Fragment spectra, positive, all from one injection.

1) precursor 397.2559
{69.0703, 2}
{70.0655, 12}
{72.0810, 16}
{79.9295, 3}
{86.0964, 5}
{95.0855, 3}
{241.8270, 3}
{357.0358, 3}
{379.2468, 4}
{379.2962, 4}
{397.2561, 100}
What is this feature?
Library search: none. No formula scored well. Losses from the precursor: H2O to 379.2468. Small ions: 95.0855 C7H11+, 86.0964 C5H12N+, 72.0810 C4H10N+, 70.0655 C4H8N+, 69.0703 C5H9+. Commonly read as 86.0964 (leucine or isoleucine immonium), 70.0655 (proline immonium), though other structures fit. Retention 4.2 min.

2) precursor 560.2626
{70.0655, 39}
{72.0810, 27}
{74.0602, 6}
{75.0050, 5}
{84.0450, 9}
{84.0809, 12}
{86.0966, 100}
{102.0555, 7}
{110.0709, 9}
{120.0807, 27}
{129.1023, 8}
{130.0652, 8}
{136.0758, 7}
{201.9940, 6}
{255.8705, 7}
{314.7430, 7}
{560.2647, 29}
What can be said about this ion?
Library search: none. No formula scored well. Small ions: 136.0758 C8H10NO+, 130.0652 C9H8N+, 129.1023 C6H13N2O+, 120.0807 C8H10N+, 110.0709 C5H8N3+, 102.0555 C4H8NO2+, 86.0966 C5H12N+, 84.0809 C5H10N+, 84.0450 C4H6NO+, 74.0602 C3H8NO+, 72.0810 C4H10N+, 70.0655 C4H8N+. Commonly read as 120.0807 (phenylalanine immonium), 86.0966 (leucine or isoleucine immonium), 70.0655 (proline immonium), though other structures fit. Retention 4.2 min.

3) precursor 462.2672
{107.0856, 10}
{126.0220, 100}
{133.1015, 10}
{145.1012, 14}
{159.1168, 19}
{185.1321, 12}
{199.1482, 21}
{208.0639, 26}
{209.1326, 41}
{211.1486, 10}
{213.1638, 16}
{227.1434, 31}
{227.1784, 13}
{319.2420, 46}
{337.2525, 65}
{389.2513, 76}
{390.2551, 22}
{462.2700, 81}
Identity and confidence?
Best ion formula, uncertain: C26H40NO4S+. Retention 4.2 min.
Peak assignments: m/z 107.0856 C8H11+ | m/z 126.0220 C2H8NO3S+ | m/z 133.1015 C10H13+ | m/z 145.1012 C11H13+ | m/z 159.1168 C12H15+ | m/z 185.1321 C14H17+ | m/z 199.1482 C15H19+ | m/z 208.0639 C7H14NO4S+ | m/z 209.1326 C16H17+ | m/z 211.1486 C16H19+ | m/z 213.1638 C16H21+ | m/z 227.1434 C16H19O+ | m/z 319.2420 C24H31+ | m/z 337.2525 C24H33O+ | m/z 389.2513 C24H37O2S+ | m/z 462.2700 precursor

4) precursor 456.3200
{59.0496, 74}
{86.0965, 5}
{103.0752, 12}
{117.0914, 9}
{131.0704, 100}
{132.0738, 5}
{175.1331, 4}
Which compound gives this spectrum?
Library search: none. No formula scored well. Small ions: 131.0704 C6H11O3+, 117.0914 C6H13O2+, 86.0965 C5H12N+, 59.0496 C3H7O+. Retention 4.2 min.

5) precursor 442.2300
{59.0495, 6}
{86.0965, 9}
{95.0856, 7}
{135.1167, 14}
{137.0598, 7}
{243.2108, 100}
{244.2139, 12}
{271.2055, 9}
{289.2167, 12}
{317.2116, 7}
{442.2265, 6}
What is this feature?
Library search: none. No formula scored well. Small ions: 135.1167 C10H15+, 95.0856 C7H11+, 86.0965 C5H12N+, 59.0495 C3H7O+. Retention 4.2 min.

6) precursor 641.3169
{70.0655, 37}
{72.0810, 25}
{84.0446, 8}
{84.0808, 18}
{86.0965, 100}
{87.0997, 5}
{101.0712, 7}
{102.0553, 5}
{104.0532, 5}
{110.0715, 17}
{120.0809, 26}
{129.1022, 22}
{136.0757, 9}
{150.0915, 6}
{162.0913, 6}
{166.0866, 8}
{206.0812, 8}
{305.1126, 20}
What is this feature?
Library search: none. No formula scored well. Small ions: 150.0915 C9H12NO+, 136.0757 C8H10NO+, 129.1022 C6H13N2O+, 120.0809 C8H10N+, 110.0715 C5H8N3+, 101.0712 C4H9N2O+, 86.0965 C5H12N+, 84.0808 C5H10N+, 84.0446 C4H6NO+, 72.0810 C4H10N+, 70.0655 C4H8N+. Commonly read as 120.0809 (phenylalanine immonium), 110.0715 (histidine immonium), 86.0965 (leucine or isoleucine immonium), though other structures fit. Retention 4.2 min.

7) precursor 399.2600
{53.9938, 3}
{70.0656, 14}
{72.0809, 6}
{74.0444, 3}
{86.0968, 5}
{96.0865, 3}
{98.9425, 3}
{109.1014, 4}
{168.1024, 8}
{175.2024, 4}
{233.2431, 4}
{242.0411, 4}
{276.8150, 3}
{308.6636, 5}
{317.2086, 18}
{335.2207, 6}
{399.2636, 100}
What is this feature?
Likely formula C22H36N2O3 ([M+Na]+, ion C22H36N2NaO3+). Another ion of the same compound would help confirm this. Retention 4.2 min.
Peak assignments: m/z 70.0656 C4H8N+ | m/z 72.0809 C4H10N+ | m/z 86.0968 C5H12N+ | m/z 109.1014 C8H13+ | m/z 168.1024 C9H14NO2+ | m/z 317.2086 C18H30NaO3+ | m/z 399.2636 precursor

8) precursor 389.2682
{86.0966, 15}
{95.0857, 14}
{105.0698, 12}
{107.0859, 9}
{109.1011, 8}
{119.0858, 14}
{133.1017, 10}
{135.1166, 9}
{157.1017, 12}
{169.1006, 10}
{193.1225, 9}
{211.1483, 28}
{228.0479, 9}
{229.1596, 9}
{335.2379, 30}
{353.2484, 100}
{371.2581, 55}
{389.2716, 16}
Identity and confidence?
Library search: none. No formula scored well. Losses from the precursor: H2O to 371.2581, 2 H2O to 353.2484, 3 H2O to 335.2379. Small ions: 169.1006 C13H13+, 157.1017 C12H13+, 135.1166 C10H15+, 133.1017 C10H13+, 119.0858 C9H11+, 109.1011 C8H13+, 107.0859 C8H11+, 105.0698 C8H9+, 95.0857 C7H11+, 86.0966 C5H12N+. Retention 4.2 min.

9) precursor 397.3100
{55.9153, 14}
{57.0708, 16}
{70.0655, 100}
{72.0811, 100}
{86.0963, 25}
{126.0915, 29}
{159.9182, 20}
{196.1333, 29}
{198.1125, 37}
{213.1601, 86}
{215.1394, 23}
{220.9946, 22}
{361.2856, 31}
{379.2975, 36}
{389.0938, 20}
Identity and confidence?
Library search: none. No formula scored well. Small ions: 126.0915 C7H12NO+, 86.0963 C5H12N+, 72.0811 C4H10N+, 70.0655 C4H8N+. Commonly read as 86.0963 (leucine or isoleucine immonium), 70.0655 (proline immonium), though other structures fit. Retention 4.2 min.

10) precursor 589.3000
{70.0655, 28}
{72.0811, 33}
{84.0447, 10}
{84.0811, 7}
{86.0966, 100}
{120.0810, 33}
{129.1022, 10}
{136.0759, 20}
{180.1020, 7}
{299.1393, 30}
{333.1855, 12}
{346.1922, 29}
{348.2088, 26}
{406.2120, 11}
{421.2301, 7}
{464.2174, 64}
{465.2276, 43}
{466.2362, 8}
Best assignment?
Best ion formula, uncertain: C33H41N4O6+. Retention 4.3 min.
Ranked candidates for C33H40N4O6 [M+H]+: 0.11 CC=C1C(=CC2=NC(=Cc3[nH]c(CC4NC(=O)C(CC)=C4C)c(C)c3CCC(=O)O)C(CCC(=O)O)=C2C)NC(=O)C1C (in silico) | 0.89 other
Peak assignments: m/z 70.0655 C4H8N+ | m/z 72.0811 C4H10N+ | m/z 84.0447 C4H6NO+ | m/z 84.0811 C5H10N+ | m/z 86.0966 C5H12N+ | m/z 120.0810 C8H10N+ | m/z 129.1022 C6H13N2O+ | m/z 136.0759 C8H10NO+ | m/z 180.1020 C10H14NO2+ | m/z 299.1393 C17H19N2O3+ | m/z 333.1855 C23H25O2+ | m/z 346.1922 C22H24N3O+ | m/z 406.2120 C24H28N3O3+ | m/z 464.2174 C26H30N3O5+ | m/z 465.2276 C28H33O6+

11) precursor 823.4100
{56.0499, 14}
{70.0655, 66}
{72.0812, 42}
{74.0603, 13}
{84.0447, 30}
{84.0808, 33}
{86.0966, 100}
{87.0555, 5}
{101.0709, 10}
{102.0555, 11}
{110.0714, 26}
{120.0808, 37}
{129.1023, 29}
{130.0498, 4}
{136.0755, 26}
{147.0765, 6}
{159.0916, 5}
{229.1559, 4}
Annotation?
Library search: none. No formula scored well. Small ions: 159.0916 C10H11N2+, 147.0765 C5H11N2O3+, 129.1023 C6H13N2O+, 120.0808 C8H10N+, 110.0714 C5H8N3+, 102.0555 C4H8NO2+, 101.0709 C4H9N2O+, 86.0966 C5H12N+, 84.0808 C5H10N+, 84.0447 C4H6NO+, 74.0603 C3H8NO+, 72.0812 C4H10N+, 70.0655 C4H8N+, 56.0499 C3H6N+. Commonly read as 120.0808 (phenylalanine immonium), 110.0714 (histidine immonium), 86.0966 (leucine or isoleucine immonium), though other structures fit. Retention 4.3 min.

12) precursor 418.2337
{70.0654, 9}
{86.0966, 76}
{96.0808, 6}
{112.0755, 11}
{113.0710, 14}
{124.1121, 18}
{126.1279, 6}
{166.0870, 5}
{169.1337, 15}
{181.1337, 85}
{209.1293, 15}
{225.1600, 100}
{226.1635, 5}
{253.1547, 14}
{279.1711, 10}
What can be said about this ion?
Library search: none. Ranked ion formulas (unconfirmed): C22H32N3O5+ (97% of fragment height). The first would be C22H31N3O5 as [M+H]+. If C22H32N3O5+: fragment formulas: 279.1711 C15H23N2O3+, 253.1547 C13H21N2O3+, 225.1600 C12H21N2O2+, 209.1293 C11H17N2O2+, 181.1337 C10H17N2O+, 169.1337 C9H17N2O+, 166.0870 C9H12NO2+, 126.1279 C8H16N+, 124.1121 C8H14N+, 113.0710 C5H9N2O+, 112.0755 C6H10NO+, 96.0808 C6H10N+, 86.0966 C5H12N+, 70.0654 C4H8N+. Retention 4.3 min.

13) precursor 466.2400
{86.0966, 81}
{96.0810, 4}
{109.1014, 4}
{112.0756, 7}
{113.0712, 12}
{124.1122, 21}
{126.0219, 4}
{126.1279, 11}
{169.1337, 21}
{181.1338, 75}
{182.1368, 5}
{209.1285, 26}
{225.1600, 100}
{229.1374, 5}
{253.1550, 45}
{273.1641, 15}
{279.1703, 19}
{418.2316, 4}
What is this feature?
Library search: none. No formula scored well. Small ions: 169.1337 C9H17N2O+, 126.1279 C8H16N+, 124.1122 C8H14N+, 113.0712 C5H9N2O+, 112.0756 C6H10NO+, 86.0966 C5H12N+. Commonly read as 86.0966 (leucine or isoleucine immonium), though other structures fit. Retention 4.3 min.

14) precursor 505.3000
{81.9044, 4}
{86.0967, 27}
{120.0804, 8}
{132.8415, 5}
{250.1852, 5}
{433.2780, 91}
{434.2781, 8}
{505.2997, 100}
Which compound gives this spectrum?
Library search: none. No formula scored well. Small ions: 120.0804 C8H10N+, 86.0967 C5H12N+. Commonly read as 86.0967 (leucine or isoleucine immonium), though other structures fit. Retention 4.3 min.

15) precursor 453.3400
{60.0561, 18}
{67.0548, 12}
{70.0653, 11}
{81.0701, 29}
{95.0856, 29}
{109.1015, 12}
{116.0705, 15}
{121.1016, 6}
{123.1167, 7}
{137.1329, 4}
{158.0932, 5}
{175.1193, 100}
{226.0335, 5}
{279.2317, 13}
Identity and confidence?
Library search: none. No formula scored well. Small ions: 123.1167 C9H15+, 121.1016 C9H13+, 116.0705 C5H10NO2+, 109.1015 C8H13+, 95.0856 C7H11+, 81.0701 C6H9+, 70.0653 C4H8N+, 67.0548 C5H7+. Retention 4.3 min.

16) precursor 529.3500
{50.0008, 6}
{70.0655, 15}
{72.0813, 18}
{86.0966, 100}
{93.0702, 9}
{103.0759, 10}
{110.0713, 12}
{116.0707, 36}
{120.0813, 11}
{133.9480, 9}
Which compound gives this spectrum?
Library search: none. No formula scored well. Small ions: 120.0813 C8H10N+, 116.0707 C5H10NO2+, 110.0713 C5H8N3+, 103.0759 C5H11O2+, 93.0702 C7H9+, 86.0966 C5H12N+, 72.0813 C4H10N+, 70.0655 C4H8N+. Commonly read as 86.0966 (leucine or isoleucine immonium), 70.0655 (proline immonium), though other structures fit. Retention 4.4 min.

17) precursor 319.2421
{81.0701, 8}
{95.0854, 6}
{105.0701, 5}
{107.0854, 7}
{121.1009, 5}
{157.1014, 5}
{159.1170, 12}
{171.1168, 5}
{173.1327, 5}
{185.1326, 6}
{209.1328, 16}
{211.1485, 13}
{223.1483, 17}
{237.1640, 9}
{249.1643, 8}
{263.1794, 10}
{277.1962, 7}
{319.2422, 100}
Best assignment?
Best ion formula, uncertain: C24H31+. A better scan would help confirm this. Retention 4.5 min.
Peak assignments: m/z 81.0701 C6H9+ | m/z 95.0854 C7H11+ | m/z 105.0701 C8H9+ | m/z 107.0854 C8H11+ | m/z 121.1009 C9H13+ | m/z 157.1014 C12H13+ | m/z 159.1170 C12H15+ | m/z 171.1168 C13H15+ | m/z 173.1327 C13H17+ | m/z 185.1326 C14H17+ | m/z 209.1328 C16H17+ | m/z 211.1485 C16H19+ | m/z 223.1483 C17H19+ | m/z 237.1640 C18H21+ | m/z 249.1643 C19H21+ | m/z 263.1794 C20H23+ | m/z 277.1962 C21H25+ | m/z 319.2422 precursor

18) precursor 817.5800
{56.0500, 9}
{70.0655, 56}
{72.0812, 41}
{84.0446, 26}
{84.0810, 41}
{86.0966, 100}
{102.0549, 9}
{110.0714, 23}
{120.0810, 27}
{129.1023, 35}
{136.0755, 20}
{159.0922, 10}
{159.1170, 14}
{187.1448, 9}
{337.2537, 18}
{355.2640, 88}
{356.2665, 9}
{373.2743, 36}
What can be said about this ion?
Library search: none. No formula scored well. Small ions: 159.1170 C12H15+, 159.0922 C10H11N2+, 129.1023 C6H13N2O+, 120.0810 C8H10N+, 110.0714 C5H8N3+, 102.0549 C4H8NO2+, 86.0966 C5H12N+, 84.0810 C5H10N+, 84.0446 C4H6NO+, 72.0812 C4H10N+, 70.0655 C4H8N+, 56.0500 C3H6N+. Commonly read as 120.0810 (phenylalanine immonium), 110.0714 (histidine immonium), 86.0966 (leucine or isoleucine immonium), though other structures fit. Retention 4.5 min.

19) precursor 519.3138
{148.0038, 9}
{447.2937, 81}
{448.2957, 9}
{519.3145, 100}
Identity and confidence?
Likely formula C24H48O10 ([M+Na]+, ion C24H48NaO10+). Another ion of the same compound would help confirm this. Retention 4.6 min.

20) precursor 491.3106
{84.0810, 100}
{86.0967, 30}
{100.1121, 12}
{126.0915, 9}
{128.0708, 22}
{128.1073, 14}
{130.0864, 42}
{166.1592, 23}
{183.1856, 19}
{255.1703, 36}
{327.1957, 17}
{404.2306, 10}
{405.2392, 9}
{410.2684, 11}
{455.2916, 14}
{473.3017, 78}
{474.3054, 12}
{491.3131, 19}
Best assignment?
Best ion formula, uncertain: C27H43N2O6+. Retention 4.6 min.
Peak assignments: m/z 84.0810 C5H10N+ | m/z 86.0967 C5H12N+ | m/z 100.1121 C6H14N+ | m/z 126.0915 C7H12NO+ | m/z 128.0708 C6H10NO2+ | m/z 128.1073 C7H14NO+ | m/z 130.0864 C6H12NO2+ | m/z 166.1592 C11H20N+ | m/z 183.1856 C11H23N2+ | m/z 255.1703 C13H23N2O3+ | m/z 327.1957 C21H27O3+ | m/z 405.2392 C22H33N2O5+ | m/z 410.2684 C26H36NO3+ | m/z 455.2916 C27H39N2O4+ | m/z 473.3017 C27H41N2O5+ | m/z 491.3131 precursor

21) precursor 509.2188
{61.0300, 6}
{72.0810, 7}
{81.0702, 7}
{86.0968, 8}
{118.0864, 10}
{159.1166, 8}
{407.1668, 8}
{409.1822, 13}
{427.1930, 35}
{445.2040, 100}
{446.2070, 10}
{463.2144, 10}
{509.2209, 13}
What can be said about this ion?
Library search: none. Ranked ion formulas (unconfirmed): C17H37N2O15+ (88% of fragment height). Losses from the precursor: CH2O2 + H2O to 445.2040. Small ions: 159.1166 C12H15+, 118.0864 C5H12NO2+, 86.0968 C5H12N+, 81.0702 C6H9+, 72.0810 C4H10N+. Retention 4.6 min.

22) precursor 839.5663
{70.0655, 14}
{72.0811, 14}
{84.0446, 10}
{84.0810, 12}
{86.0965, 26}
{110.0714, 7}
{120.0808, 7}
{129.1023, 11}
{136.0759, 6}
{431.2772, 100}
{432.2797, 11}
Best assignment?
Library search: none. No formula scored well. Small ions: 136.0759 C8H10NO+, 129.1023 C6H13N2O+, 120.0808 C8H10N+, 110.0714 C5H8N3+, 86.0965 C5H12N+, 84.0810 C5H10N+, 84.0446 C4H6NO+, 72.0811 C4H10N+, 70.0655 C4H8N+. Commonly read as 86.0965 (leucine or isoleucine immonium), though other structures fit. Retention 4.6 min.

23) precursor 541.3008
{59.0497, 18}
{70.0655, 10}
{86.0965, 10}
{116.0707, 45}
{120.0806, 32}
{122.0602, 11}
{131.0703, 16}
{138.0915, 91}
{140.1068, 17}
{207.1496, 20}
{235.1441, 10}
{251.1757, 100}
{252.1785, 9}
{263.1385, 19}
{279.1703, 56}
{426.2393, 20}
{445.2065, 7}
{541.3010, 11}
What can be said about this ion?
Likely formula C29H40N4O6 ([M+H]+, ion C29H41N4O6+). Retention 4.7 min.
Peak assignments: m/z 59.0497 C3H7O+ | m/z 70.0655 C4H8N+ | m/z 86.0965 C5H12N+ | m/z 116.0707 C5H10NO2+ | m/z 120.0806 C8H10N+ | m/z 122.0602 C7H8NO+ | m/z 131.0703 C6H11O3+ | m/z 138.0915 C8H12NO+ | m/z 140.1068 C8H14NO+ | m/z 207.1496 C12H19N2O+ | m/z 235.1441 C13H19N2O2+ | m/z 251.1757 C14H23N2O2+ | m/z 263.1385 C14H19N2O3+ | m/z 279.1703 C15H23N2O3+ | m/z 426.2393 C24H32N3O4+ | m/z 541.3010 precursor

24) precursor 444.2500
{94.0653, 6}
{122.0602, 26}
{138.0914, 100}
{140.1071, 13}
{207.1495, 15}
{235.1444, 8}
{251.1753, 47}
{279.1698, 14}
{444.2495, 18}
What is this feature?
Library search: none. Ranked ion formulas (unconfirmed): C24H34N3O5+ (94% of fragment height). Small ions: 140.1071 C8H14NO+, 138.0914 C8H12NO+, 122.0602 C7H8NO+, 94.0653 C6H8N+. Retention 4.7 min.

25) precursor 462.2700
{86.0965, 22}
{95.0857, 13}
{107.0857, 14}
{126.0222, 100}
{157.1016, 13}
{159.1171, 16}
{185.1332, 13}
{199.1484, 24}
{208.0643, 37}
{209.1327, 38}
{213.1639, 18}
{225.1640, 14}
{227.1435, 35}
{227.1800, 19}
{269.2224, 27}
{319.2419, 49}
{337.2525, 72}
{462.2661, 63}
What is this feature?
Best ion formula, uncertain: C26H40NO4S+. Retention 4.7 min.
Peak assignments: m/z 86.0965 C5H12N+ | m/z 95.0857 C7H11+ | m/z 107.0857 C8H11+ | m/z 126.0222 C2H8NO3S+ | m/z 157.1016 C12H13+ | m/z 159.1171 C12H15+ | m/z 185.1332 C14H17+ | m/z 199.1484 C15H19+ | m/z 208.0643 C7H14NO4S+ | m/z 209.1327 C16H17+ | m/z 213.1639 C16H21+ | m/z 225.1640 C17H21+ | m/z 227.1435 C16H19O+ | m/z 227.1800 C17H23+ | m/z 319.2419 C24H31+ | m/z 337.2525 C24H33O+ | m/z 462.2661 precursor

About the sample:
Species: Mus musculus
MS platform: Q Exactive
Method: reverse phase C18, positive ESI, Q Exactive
Extract: methanol-water (1:1)
Material: caecum
Title: ABX 3D Mouse Plates 1-16
